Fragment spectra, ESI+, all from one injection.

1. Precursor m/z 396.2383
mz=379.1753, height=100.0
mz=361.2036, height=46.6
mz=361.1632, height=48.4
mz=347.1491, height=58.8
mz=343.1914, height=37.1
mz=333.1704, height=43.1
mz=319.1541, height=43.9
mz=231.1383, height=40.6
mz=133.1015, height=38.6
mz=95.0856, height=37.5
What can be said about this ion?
C21H34NO6+; most likely C21H30O6 as [M+NH4]+. No structure assigned. Confidence 0.91. It comes off at 8.3 min.
Peak assignments: 343.1914 = C21H27O4+ (loss of 2 H2O + NH3); 333.1704 = C19H25O5+ (loss of C2H9NO); 319.1541 = C18H23O5+ (loss of C3H11NO); 231.1383 = C15H19O2+; 133.1015 = C10H13+; 95.0856 = C7H11+

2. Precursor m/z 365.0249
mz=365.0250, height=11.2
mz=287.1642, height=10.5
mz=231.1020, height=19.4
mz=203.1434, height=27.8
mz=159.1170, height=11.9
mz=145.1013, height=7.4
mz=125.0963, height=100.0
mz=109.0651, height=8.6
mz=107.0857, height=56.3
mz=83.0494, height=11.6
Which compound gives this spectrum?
Fragments with one fitting formula: 159.1170 C12H15+, 145.1013 C11H13+, 125.0963 C8H13O+, 109.0651 C7H9O+, 107.0857 C8H11+, 83.0494 C5H7O+. It comes off at 8.3 min.

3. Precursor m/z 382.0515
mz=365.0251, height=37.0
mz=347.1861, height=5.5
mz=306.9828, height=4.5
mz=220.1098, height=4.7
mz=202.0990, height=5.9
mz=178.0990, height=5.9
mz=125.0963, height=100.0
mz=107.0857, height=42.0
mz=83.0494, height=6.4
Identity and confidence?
Formula candidates: C10H18NNaO11P+, score 0.66; C17H17ClNO5S+, score 0.30. Top candidate: [M+Na]+ of C10H18NO11P. Assuming C10H18NNaO11P+: main product ions: 365.0251 C10H15NaO11P+, 306.9828 C7H9NaO10P+, 125.0963 C8H13O+, 107.0857 C8H11+, 83.0494 C5H7O+. Mass differences fit NH3 to 365.0251. It comes off at 8.3 min.

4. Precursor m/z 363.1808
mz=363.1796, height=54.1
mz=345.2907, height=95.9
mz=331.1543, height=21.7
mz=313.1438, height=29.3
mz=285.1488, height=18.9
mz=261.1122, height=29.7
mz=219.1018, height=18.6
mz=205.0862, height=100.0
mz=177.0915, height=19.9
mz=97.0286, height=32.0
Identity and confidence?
C20H27O6+; most likely C20H26O6 as [M+H]+. No structure assigned. Confidence 0.90. It comes off at 8.5 min.
Ranked candidates for C20H26O6 [M+H]+: Norcembrene 5, C=C(C)C1CC=C(C(=O)OC)CC(=O)CC2(C)CC(=O)C(CC(=O)C1)O2: 0.30; COC1(C(C)C)OC2CC3(C)OC(=CC3=O)C(C)=CC3OC(=O)C1(C)C32: 0.03; none of these: 0.67
Peak assignments: 363.1796 = C20H27O6+ precursor; 331.1543 = C19H23O5+ (loss of CH4O); 313.1438 = C19H21O4+ (loss of CH6O2); 285.1488 = C18H21O3+ (loss of C2H6O3); 261.1122 = C15H17O4+; 219.1018 = C13H15O3+; 205.0862 = C12H13O3+; 177.0915 = C11H13O2+; 97.0286 = C5H5O2+

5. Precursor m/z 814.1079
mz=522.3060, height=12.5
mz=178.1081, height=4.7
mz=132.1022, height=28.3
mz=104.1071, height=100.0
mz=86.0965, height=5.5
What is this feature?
Fragments with one fitting formula: 132.1022 C6H14NO2+, 104.1071 C5H14NO+, 86.0965 C5H12N+. Possible markers: 104.1071 (choline). It comes off at 8.7 min.

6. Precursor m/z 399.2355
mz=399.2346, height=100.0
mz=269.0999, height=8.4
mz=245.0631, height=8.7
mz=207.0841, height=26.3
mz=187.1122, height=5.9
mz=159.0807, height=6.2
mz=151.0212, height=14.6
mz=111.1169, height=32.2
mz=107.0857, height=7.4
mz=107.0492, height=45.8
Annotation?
Formula candidates: C25H35O2S+, score 0.87. Assuming C25H35O2S+: assigned ions: 269.0999 C17H17OS+, 245.0631 C14H13O2S+, 207.0841 C12H15OS+, 187.1122 C13H15O+, 159.0807 C11H11O+, 151.0212 C8H7OS+, 111.1169 C8H15+, 107.0857 C8H11+, 107.0492 C7H7O+. It comes off at 8.8 min.

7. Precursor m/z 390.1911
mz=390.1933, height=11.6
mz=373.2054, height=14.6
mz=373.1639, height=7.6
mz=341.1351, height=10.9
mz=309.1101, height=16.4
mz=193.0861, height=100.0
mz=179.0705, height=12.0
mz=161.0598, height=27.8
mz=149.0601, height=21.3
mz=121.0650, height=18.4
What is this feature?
C21H28NO6+; most likely C21H24O6 as [M+NH4]+. No structure assigned. Confidence 0.76. It comes off at 8.8 min.
Peak assignments: 390.1933 = C21H28NO6+ precursor; 373.1639 = C21H25O6+ (loss of NH3); 193.0861 = C11H13O3+; 179.0705 = C10H11O3+; 161.0598 = C10H9O2+; 149.0601 = C9H9O2+; 121.0650 = C8H9O+

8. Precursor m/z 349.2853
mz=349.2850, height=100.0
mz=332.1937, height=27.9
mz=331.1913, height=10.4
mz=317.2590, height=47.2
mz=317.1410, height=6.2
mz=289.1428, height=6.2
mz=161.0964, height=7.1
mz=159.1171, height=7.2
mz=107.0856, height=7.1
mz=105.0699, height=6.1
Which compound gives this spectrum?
Ion formula probably C21H37N2O2+. Confidence 0.72. It comes off at 8.8 min.
Peak assignments: 349.2850 = C21H37N2O2+ precursor; 317.2590 = C20H33N2O+ (loss of CH4O); 161.0964 = C11H13O+; 159.1171 = C12H15+; 107.0856 = C8H11+; 105.0699 = C8H9+

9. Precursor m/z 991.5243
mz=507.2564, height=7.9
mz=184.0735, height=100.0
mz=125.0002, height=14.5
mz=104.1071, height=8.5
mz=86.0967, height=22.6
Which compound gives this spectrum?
Fragments with one fitting formula: 104.1071 C5H14NO+, 86.0967 C5H12N+. It comes off at 9.0 min.

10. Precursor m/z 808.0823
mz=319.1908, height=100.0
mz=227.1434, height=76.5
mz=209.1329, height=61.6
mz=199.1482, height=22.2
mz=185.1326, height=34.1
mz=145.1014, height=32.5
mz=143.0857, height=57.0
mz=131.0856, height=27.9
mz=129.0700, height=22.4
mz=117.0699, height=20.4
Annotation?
Fragments with one fitting formula: 145.1014 C11H13+, 143.0857 C11H11+, 131.0856 C10H11+, 129.0700 C10H9+, 117.0699 C9H9+. It comes off at 9.1 min.

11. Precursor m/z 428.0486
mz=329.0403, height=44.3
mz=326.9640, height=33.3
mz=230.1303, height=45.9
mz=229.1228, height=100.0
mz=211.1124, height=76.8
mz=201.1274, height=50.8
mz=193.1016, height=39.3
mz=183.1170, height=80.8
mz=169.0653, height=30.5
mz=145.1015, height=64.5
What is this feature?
Formula candidates: C19H20Cl2NO4S+, score 0.11. Fragments with one fitting formula: 145.1015 C11H13+. It comes off at 9.1 min.

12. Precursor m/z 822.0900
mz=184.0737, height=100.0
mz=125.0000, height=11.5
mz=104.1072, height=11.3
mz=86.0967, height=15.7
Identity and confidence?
Fragments with one fitting formula: 104.1072 C5H14NO+, 86.0967 C5H12N+. It comes off at 9.3 min.

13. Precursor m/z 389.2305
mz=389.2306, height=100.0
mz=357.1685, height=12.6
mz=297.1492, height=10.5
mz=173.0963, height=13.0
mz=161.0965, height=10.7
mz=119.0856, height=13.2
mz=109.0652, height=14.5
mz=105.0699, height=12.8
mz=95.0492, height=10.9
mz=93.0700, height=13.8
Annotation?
Ion formula probably C21H34NaO5+. Confidence 0.66. It comes off at 9.6 min.
Peak assignments: 389.2306 = C21H34NaO5+ precursor; 173.0963 = C12H13O+; 161.0965 = C11H13O+; 119.0856 = C9H11+; 109.0652 = C7H9O+; 105.0699 = C8H9+; 95.0492 = C6H7O+; 93.0700 = C7H9+

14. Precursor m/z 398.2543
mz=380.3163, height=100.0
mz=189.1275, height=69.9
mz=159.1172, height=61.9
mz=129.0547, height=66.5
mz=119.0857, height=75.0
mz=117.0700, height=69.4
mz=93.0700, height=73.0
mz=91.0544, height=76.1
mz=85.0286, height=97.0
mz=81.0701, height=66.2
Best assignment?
C21H36NO6+; most likely C21H32O6 as [M+NH4]+. No structure assigned. Confidence 0.85. It comes off at 9.7 min.
Peak assignments: 189.1275 = C13H17O+; 159.1172 = C12H15+; 129.0547 = C6H9O3+; 119.0857 = C9H11+; 117.0700 = C9H9+; 93.0700 = C7H9+; 91.0544 = C7H7+; 85.0286 = C4H5O2+; 81.0701 = C6H9+

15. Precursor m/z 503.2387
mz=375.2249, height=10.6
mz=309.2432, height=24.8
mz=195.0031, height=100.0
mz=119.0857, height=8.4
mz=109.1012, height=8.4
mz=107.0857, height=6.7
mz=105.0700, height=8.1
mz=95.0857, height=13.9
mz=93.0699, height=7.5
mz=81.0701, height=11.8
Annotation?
Likely the lipid LPG 16:2 (C22H41O9P, [M+Na]+). Confidence 0.85. It comes off at 9.8 min.
Peak assignments: 309.2432 = C19H33O3+; 195.0031 = C3H9NaO6P+; 119.0857 = C9H11+; 109.1012 = C8H13+; 107.0857 = C8H11+; 105.0700 = C8H9+; 95.0857 = C7H11+; 93.0699 = C7H9+; 81.0701 = C6H9+

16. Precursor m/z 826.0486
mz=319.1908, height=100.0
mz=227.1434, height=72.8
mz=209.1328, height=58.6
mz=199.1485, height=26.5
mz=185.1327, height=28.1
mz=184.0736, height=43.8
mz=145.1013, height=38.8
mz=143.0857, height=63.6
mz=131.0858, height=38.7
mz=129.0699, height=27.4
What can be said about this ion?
Fragments with one fitting formula: 145.1013 C11H13+, 143.0857 C11H11+, 131.0858 C10H11+, 129.0699 C10H9+. It comes off at 9.8 min.

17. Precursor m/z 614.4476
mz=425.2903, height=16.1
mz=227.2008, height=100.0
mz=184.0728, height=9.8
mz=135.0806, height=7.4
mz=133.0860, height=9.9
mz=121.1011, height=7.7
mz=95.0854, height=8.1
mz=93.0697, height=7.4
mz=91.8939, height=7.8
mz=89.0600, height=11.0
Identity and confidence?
[M+NH4]+ of C30H60O11; probably CCCCCCCCCCCC(=O)OCCOCCOCCOCCOCCOCCOCCOCCOCCO or a near isomer. Confidence 0.71. It comes off at 10.5 min.
Ranked candidates for C30H60O11 [M+NH4]+: CCCCCCCCCCCC(=O)OCCOCCOCCOCCOCCOCCOCCOCCOCCO: 0.71; none of these: 0.29
Peak assignments: 227.2008 = C14H27O2+; 135.0806 = C9H11O+; 133.0860 = C6H13O3+; 121.1011 = C9H13+; 95.0854 = C7H11+; 93.0697 = C7H9+; 89.0600 = C4H9O2+

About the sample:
Source given for the study: Ocean Environmental Samples
MS platform: Q Exactive
Sample metadata: method: Q Exactive
Dataset: 220420 EcoHABMBARI0421 EnvMetabOrbi
Keywords: Ocean
